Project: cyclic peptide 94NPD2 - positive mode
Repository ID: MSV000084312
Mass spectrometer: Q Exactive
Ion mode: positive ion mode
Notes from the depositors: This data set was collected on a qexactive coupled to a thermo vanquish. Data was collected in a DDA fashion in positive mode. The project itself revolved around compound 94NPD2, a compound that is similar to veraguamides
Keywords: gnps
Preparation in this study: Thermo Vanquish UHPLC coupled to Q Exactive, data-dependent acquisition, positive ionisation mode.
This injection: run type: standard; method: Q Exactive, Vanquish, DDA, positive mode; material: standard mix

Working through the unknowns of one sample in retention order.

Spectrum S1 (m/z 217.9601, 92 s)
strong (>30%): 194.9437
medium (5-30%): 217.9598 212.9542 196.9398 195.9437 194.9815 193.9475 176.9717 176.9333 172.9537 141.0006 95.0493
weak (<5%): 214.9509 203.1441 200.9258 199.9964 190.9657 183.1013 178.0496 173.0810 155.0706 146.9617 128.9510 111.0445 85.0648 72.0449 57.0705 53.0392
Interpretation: Reads as inorganic or metal-containing ion. Estimated probability 0.80.

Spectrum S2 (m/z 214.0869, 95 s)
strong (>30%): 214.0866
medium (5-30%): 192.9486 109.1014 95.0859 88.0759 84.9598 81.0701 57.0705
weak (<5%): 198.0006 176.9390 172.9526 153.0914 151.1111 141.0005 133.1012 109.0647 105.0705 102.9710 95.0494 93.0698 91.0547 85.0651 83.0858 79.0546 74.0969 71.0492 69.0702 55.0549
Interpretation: Small ions: 105.0705 C8H9+, 93.0698 C7H9+, 91.0547 C7H7+, 88.0759 C4H10NO+, 81.0701 C6H9+, 79.0546 C6H7+, 74.0969 C4H12N+, 57.0705 C4H9+, 55.0549 C4H7+. Often a marker: 91.0547 (benzyl or tropylium); isomers are possible. No confident formula. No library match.

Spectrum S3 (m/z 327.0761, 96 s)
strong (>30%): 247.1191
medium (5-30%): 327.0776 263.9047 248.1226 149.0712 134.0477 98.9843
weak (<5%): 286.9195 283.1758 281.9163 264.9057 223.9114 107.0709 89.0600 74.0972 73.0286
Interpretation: Neutral losses: SO3 to 247.1191. Tentative formulas, best first: C12H15N4O5S+ (57% of fragment height). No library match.

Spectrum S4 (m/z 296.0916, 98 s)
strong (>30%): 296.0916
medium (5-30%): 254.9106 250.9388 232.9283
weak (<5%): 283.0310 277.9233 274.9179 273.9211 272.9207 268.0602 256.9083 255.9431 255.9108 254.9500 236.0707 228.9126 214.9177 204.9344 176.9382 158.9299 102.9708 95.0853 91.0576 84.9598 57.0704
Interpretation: Reads as inorganic or metal-containing ion. Estimated probability 0.80.

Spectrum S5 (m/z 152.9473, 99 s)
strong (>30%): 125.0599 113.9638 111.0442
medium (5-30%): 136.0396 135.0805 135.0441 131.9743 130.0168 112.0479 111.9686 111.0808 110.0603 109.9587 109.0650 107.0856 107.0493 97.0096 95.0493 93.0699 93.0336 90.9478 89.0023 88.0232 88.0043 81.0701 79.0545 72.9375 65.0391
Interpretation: No confident formula. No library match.

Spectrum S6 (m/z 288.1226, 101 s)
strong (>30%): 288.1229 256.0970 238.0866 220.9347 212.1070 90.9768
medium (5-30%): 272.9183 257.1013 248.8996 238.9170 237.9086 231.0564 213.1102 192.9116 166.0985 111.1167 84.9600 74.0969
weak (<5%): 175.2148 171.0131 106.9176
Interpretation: Neutral losses: CH4O to 256.0970. Small ions: 111.1167 C8H15+, 74.0969 C4H12N+. No confident formula. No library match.

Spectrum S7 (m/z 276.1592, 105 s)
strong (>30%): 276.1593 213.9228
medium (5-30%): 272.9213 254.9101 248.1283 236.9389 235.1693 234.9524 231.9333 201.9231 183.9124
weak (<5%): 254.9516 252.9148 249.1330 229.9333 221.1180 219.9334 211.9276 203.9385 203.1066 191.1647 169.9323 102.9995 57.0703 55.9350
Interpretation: Reads as inorganic or metal-containing ion. Estimated probability 0.80.

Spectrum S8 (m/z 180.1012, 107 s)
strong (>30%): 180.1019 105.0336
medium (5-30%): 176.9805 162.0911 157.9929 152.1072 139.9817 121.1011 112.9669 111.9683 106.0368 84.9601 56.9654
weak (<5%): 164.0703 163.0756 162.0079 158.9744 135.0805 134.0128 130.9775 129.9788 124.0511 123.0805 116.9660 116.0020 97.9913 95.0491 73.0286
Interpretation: Ion C10H14NO2+, likely [M+H]+ of C10H13NO2; structure open. Estimated probability 0.82.
Peak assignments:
m/z 180.1019 precursor
m/z 162.0911 C10H12NO+ (H2O lost)
m/z 152.1072 C9H14NO+ (CO lost)
m/z 121.1011 C9H13+ (CHNO2 lost)
m/z 105.0336 C7H5O+ (C3H9NO lost)
m/z 95.0491 C6H7O+ (C4H7NO lost)

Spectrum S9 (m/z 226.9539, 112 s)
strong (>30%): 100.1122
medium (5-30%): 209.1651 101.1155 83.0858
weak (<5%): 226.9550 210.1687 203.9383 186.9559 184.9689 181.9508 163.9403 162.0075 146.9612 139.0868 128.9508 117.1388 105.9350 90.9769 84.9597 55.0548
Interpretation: No confident formula. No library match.

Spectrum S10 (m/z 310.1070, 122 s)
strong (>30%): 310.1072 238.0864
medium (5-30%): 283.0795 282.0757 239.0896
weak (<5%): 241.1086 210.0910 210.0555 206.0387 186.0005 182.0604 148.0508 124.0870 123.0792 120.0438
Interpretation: Best ion formula, uncertain: C18H16NO4+. Estimated probability 0.58.
Peak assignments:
m/z 310.1072 precursor
m/z 282.0757 C16H12NO4+ (C2H4 lost)
m/z 238.0864 C15H12NO2+ (C3H4O2 lost)
m/z 210.0555 C13H8NO2+

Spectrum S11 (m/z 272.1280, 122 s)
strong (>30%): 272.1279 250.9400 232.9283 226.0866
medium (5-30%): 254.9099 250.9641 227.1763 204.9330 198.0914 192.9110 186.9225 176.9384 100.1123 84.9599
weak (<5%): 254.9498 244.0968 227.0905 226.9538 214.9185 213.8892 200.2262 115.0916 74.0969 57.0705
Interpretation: Neutral losses: C2H6O to 226.0866. Small ions: 100.1123 C6H14N+. No confident formula. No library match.

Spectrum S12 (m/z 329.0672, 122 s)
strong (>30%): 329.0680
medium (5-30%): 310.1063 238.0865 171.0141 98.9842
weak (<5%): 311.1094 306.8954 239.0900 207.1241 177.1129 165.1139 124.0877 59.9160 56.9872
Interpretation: [M+Na]+ of C13H14N4O3S; best candidate, uncertain: Cc1cc(C)nc(NS(=O)(=O)c2ccc(NC=O)cc2)n1. This ion alone may not settle the call. Estimated probability 0.68.
Peak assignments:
m/z 329.0680 precursor
m/z 238.0865 C13H10N4O+•
m/z 124.0877 C6H10N3+

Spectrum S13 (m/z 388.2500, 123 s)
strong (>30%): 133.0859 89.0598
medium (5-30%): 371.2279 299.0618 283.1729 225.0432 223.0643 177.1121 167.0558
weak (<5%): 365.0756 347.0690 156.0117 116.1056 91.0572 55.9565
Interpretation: Reads as siloxane background ion. Estimated probability 0.95.

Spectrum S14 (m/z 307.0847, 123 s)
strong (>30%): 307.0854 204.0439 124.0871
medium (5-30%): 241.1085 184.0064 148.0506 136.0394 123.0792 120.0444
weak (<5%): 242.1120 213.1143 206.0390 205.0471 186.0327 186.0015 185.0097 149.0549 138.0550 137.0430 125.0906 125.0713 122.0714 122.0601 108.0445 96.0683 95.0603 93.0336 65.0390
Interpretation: Likely Cc1cc(C)nc(NS(=O)(=O)c2ccc(NC=O)cc2)n1 (C13H14N4O3S, [M+H]+). Likely class: Benzene and substituted derivatives. Estimated probability 0.73.
Possible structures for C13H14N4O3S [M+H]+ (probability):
Cc1cc(C)nc(NS(=O)(=O)c2ccc(NC=O)cc2)n1 (0.73)
not listed (0.27)
Peak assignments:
m/z 307.0854 precursor
m/z 241.1085 C13H13N4O+ (H2O2S lost)
m/z 204.0439 C6H10N3O3S+
m/z 184.0064 C7H6NO3S+ (piece *S(=O)(=O)c1ccc(NC=O)cc1)
m/z 148.0506 C7H6N3O+
m/z 138.0550 C7H8NO2+
m/z 136.0394 C7H6NO2+
m/z 124.0871 C6H10N3+ (piece *Nc1nc(C)cc(C)n1)
m/z 123.0792 C6H9N3+•
m/z 122.0714 C6H8N3+ (piece *Nc1nc(C)cc(C)n1)
m/z 120.0444 C7H6NO+ (piece *c1ccc(NC=O)cc1)
m/z 108.0445 C6H6NO+
m/z 93.0336 C6H5O+
m/z 65.0390 C5H5+

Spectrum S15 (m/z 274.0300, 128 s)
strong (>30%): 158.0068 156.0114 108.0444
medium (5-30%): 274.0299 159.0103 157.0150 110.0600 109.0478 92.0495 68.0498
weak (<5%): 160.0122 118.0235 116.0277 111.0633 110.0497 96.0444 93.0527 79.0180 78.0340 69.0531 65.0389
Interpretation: Small ions: 92.0495 C6H6N+, 68.0498 C4H6N+. Tentative formulas, best first: C12H8N3O3S+ (90% of fragment height). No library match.
